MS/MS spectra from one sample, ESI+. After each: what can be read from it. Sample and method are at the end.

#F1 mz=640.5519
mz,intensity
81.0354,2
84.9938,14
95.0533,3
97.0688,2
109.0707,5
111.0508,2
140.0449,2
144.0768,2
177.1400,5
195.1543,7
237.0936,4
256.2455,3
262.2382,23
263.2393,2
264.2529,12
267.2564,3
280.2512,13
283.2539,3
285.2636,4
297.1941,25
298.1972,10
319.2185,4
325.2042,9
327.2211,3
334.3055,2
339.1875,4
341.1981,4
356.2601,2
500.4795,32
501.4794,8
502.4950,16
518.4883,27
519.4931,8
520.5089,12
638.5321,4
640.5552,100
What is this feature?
Low-mass fragments fit 144.0768 C5H10N3O2+, 140.0449 C5H6N3O2+. No confident formula. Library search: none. RT = 463 s

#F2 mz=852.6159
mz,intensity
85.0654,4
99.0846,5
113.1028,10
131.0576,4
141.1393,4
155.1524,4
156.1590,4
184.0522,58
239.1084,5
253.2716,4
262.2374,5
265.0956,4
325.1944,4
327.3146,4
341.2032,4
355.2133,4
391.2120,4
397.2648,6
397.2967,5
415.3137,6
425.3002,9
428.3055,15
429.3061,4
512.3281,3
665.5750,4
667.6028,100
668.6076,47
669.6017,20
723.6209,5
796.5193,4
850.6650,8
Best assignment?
Tentative composition C48H87NO9P+. RT = 398 s.
Assigned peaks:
- m/z 85.0654 C5H9O+
- m/z 262.2374 C14H32NO3+
- m/z 667.6028 C45H79O3+
- m/z 669.6017 C41H81O6+

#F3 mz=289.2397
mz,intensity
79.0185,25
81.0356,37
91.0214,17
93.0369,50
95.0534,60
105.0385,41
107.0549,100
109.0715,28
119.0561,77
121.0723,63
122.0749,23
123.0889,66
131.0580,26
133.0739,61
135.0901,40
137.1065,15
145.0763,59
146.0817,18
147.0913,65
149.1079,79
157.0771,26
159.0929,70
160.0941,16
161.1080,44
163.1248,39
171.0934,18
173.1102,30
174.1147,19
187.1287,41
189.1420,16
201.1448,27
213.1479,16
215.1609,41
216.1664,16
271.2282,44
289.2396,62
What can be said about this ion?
Losses from the precursor: H2O to 271.2282. Low-mass fragments fit 147.0913 C9H11N2+, 145.0763 C9H9N2+. No confident formula. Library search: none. RT = 8 s

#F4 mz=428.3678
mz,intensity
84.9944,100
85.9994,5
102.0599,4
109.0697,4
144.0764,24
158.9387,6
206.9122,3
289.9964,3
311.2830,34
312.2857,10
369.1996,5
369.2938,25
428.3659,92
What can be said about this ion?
Losses from the precursor: C3H9N to 369.2938. Low-mass fragments fit 144.0764 C5H10N3O2+. No confident formula. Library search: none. RT = 402 s

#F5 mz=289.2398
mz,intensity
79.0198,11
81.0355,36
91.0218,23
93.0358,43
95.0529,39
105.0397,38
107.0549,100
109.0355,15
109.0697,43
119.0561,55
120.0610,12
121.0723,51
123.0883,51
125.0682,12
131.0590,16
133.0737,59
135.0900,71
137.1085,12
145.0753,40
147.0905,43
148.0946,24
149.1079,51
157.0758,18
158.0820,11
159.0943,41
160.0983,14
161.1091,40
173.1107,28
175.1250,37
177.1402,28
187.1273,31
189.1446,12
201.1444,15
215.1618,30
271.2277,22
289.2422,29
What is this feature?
Losses from the precursor: H2O to 271.2277. No confident formula. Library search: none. RT = 78 s

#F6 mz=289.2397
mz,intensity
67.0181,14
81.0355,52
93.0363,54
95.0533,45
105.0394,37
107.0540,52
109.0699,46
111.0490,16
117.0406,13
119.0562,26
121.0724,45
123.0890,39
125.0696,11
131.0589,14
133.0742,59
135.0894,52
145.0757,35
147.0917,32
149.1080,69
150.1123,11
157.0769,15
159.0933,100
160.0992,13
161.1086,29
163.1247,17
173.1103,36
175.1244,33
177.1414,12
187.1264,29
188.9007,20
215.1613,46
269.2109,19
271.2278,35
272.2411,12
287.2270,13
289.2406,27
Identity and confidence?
Losses from the precursor: H2O to 271.2278. Low-mass fragments fit 147.0917 C9H11N2+, 145.0757 C9H9N2+, 67.0181 C4H3O+. No confident formula. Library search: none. RT = 116 s

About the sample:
Mass spectrometer: maXis
Method: C18 reverse phase, ESI positive, maXis
Run type: blank
Data set: Sarcophyton coral samples from Palau
